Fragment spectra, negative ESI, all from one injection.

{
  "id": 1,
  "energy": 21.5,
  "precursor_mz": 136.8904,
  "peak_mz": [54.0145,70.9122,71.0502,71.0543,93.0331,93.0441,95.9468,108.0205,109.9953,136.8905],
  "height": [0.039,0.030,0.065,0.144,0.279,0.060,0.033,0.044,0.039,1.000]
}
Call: Unknown. The spectrum may be mixed. Elutes at 22.0 min.

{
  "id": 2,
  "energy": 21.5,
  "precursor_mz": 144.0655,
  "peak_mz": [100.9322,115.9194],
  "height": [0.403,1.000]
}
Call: Likely inorganic or metal-containing ion. Elutes at 22.0 min.

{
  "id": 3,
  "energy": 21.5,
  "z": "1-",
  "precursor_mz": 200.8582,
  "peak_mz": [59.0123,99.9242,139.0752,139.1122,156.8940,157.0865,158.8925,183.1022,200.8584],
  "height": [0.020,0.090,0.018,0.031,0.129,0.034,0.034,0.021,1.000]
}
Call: Likely inorganic or metal-containing ion. The spectrum may be mixed. Elutes at 22.0 min.

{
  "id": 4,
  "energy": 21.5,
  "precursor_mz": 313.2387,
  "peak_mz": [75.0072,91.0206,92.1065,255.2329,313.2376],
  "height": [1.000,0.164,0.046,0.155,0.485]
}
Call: Likely formula C18H34O4 ([M-H]-, ion C18H33O4-). Much of the strong signal is not assigned to this ion. Elutes at 22.0 min.

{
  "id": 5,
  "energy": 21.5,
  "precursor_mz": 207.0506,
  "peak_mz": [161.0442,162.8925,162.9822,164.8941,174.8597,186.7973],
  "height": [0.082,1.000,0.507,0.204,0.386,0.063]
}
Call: Likely inorganic or metal-containing ion. The spectrum may be mixed. Elutes at 22.0 min.

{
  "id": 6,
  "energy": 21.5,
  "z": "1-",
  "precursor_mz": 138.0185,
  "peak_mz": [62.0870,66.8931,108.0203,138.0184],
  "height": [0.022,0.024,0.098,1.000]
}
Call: Likely inorganic or metal-containing ion. This scan alone may not settle the call. Elutes at 22.0 min.

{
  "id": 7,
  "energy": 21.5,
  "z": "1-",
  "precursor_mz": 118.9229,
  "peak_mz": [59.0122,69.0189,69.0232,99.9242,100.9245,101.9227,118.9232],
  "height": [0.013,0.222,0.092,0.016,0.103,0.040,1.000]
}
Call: Likely inorganic or metal-containing ion. This scan alone may not settle the call. The spectrum may be mixed. Elutes at 22.0 min.

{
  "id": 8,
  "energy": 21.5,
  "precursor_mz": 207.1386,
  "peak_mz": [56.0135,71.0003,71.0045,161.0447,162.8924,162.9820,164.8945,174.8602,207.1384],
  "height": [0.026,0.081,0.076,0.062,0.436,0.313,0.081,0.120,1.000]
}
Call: Likely inorganic or metal-containing ion. The spectrum may be mixed. Elutes at 22.1 min.

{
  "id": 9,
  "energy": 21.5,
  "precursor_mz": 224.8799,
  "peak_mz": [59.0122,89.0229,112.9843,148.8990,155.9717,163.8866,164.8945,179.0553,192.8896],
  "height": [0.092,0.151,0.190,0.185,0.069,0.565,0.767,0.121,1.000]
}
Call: Likely inorganic or metal-containing ion. The spectrum may be mixed. Elutes at 22.0 min.

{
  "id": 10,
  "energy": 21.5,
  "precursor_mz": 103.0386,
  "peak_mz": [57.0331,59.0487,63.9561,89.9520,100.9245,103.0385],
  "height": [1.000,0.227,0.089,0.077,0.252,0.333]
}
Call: Precursor loses CO2 to 59.0487, CH2O2 to 57.0331. Elutes at 22.0 min.

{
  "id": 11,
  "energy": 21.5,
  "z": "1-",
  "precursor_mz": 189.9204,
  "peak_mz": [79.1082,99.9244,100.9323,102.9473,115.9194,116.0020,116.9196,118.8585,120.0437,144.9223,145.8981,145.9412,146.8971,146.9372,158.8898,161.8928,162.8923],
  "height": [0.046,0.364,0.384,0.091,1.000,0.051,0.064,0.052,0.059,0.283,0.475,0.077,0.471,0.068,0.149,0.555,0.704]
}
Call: Likely inorganic or metal-containing ion. Elutes at 22.0 min.

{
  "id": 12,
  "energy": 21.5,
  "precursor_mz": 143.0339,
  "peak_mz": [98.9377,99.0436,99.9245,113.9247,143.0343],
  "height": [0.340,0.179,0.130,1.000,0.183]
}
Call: Likely inorganic or metal-containing ion. The spectrum may be mixed. Elutes at 22.0 min.

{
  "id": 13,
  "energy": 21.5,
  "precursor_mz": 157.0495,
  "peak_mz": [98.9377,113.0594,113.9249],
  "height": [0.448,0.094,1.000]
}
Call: Likely inorganic or metal-containing ion. The spectrum may be mixed. Elutes at 22.0 min.

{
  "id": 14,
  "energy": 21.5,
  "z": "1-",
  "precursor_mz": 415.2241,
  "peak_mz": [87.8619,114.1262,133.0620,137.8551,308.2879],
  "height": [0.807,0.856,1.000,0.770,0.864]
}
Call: Best ion formula, uncertain: C23H31N2O5-. Much of the strong signal is not assigned to this ion. Elutes at 22.1 min.

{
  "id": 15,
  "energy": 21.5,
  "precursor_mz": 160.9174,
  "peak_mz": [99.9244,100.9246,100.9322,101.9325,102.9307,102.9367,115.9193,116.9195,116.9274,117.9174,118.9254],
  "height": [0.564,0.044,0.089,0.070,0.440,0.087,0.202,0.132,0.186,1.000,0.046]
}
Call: Likely inorganic or metal-containing ion. The spectrum may be mixed. Elutes at 22.0 min.

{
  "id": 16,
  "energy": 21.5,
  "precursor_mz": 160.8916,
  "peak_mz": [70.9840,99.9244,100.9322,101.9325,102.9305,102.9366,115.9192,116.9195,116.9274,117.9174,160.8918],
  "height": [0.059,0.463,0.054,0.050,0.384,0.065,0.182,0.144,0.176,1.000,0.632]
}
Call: Likely inorganic or metal-containing ion. The spectrum may be mixed. Elutes at 22.0 min.

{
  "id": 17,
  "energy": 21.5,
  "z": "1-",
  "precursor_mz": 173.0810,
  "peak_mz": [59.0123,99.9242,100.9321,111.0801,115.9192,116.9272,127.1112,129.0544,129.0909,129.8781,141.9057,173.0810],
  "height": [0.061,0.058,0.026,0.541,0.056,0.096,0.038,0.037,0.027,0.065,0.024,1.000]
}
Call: Likely inorganic or metal-containing ion. This scan alone may not settle the call. Elutes at 22.0 min.

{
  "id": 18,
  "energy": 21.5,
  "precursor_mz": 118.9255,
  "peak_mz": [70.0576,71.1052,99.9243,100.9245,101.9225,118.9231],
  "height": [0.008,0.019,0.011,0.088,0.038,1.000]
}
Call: Likely inorganic or metal-containing ion. This scan alone may not settle the call. The spectrum may be mixed. Elutes at 22.0 min.

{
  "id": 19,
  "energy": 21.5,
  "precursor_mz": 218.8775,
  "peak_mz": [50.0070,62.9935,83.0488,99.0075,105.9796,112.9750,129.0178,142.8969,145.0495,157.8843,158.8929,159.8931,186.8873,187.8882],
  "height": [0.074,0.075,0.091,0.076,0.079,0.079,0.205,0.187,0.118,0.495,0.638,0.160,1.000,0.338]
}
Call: Likely inorganic or metal-containing ion. The spectrum may be mixed. Elutes at 22.0 min.

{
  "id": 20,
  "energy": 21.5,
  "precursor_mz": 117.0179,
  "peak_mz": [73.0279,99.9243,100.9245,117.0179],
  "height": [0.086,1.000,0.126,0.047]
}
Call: Likely inorganic or metal-containing ion. The spectrum may be mixed. Elutes at 22.0 min.

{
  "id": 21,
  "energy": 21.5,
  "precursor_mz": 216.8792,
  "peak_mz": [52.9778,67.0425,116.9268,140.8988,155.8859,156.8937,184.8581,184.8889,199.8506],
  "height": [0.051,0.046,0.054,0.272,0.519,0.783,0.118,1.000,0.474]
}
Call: Likely inorganic or metal-containing ion. Elutes at 22.0 min.

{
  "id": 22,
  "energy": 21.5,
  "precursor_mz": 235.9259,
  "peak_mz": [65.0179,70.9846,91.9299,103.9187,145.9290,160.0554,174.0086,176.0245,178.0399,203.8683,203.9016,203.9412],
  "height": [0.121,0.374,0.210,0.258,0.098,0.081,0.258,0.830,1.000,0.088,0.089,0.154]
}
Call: Likely inorganic or metal-containing ion. This scan alone may not settle the call. Elutes at 22.0 min.

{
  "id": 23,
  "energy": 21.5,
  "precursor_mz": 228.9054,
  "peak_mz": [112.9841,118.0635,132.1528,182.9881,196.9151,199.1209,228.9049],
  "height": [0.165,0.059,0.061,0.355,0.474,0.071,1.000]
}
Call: Likely inorganic or metal-containing ion. The spectrum may be mixed. Elutes at 22.0 min.

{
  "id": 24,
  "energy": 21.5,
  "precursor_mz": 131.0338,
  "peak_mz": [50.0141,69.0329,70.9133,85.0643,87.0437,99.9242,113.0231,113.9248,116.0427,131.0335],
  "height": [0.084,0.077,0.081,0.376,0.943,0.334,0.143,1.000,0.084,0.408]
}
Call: Precursor loses CO2 to 87.0437. The spectrum may be mixed. Elutes at 22.0 min.

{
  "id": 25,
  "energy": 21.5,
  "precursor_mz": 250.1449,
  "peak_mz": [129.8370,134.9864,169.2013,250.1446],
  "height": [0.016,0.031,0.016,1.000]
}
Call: Likely inorganic or metal-containing ion. This scan alone may not settle the call. Elutes at 22.1 min.

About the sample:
Source: Solanum lycopersicum
Instrument: Thermo Q Exactive Plus Orbitrap
Sample metadata: strain: Moneymaker; material: roots; extract: isopropanol/chloroform/methanol lipid extraction; method: C30 reversed phase, negative mode; treatment: control (no waterlogging); chromatography: Reversed phase; Thermo Accucore C30 (150 x 2.1mm,2.6um)
Study: Hypoxia-driven dynamics of tomato root lipidome
Accession: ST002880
